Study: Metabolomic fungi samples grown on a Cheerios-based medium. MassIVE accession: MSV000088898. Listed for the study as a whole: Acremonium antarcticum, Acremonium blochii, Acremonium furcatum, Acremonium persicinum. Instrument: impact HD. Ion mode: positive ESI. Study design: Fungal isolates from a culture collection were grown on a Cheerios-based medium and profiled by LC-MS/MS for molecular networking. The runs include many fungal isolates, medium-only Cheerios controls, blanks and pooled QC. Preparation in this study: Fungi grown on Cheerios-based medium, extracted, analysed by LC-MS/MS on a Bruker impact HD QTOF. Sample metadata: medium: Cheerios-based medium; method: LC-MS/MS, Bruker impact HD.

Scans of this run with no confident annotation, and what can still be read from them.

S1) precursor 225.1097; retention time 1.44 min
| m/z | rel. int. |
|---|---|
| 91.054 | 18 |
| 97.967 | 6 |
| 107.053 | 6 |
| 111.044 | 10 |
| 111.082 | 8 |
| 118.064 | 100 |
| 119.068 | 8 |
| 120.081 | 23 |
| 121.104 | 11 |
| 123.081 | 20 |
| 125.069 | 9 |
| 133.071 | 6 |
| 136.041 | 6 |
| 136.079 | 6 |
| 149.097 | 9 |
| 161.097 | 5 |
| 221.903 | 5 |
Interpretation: By mass alone: 120.081 C8H10N+. Possible markers: 120.081 (phenylalanine immonium). No formula scored well. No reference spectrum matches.

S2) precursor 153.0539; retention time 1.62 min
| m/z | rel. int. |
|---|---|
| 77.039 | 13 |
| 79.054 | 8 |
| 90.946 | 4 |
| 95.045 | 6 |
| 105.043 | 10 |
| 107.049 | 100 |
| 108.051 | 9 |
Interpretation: Losses from the precursor: CH2O2 to 107.049. Fragments: 107.049 C7H7O+, 79.054 C6H7+, 77.039 C6H5+. Likely 4-hydroxyphenylacetic acid, O=C(O)Cc1ccc(O)cc1 (C8H8O3, [M+H]+).
Possible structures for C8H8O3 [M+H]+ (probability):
  4-hydroxyphenylacetic acid, O=C(O)Cc1ccc(O)cc1: 73%
  not listed: 27%

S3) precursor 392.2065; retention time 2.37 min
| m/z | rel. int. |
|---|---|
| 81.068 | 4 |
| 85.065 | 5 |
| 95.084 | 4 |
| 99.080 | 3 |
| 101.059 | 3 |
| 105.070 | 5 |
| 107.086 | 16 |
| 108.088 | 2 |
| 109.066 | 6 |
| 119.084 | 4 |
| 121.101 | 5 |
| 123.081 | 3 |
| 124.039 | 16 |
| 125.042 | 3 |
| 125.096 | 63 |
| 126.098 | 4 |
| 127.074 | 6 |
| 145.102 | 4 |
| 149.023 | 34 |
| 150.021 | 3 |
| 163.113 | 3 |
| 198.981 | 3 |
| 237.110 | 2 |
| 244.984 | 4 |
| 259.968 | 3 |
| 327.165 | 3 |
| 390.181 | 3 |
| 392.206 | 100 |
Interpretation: By mass alone: 125.096 C8H13O+, 124.039 C6H6NO2+, 107.086 C8H11+, 105.070 C8H9+, 85.065 C5H9O+. No formula scored well. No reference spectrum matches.
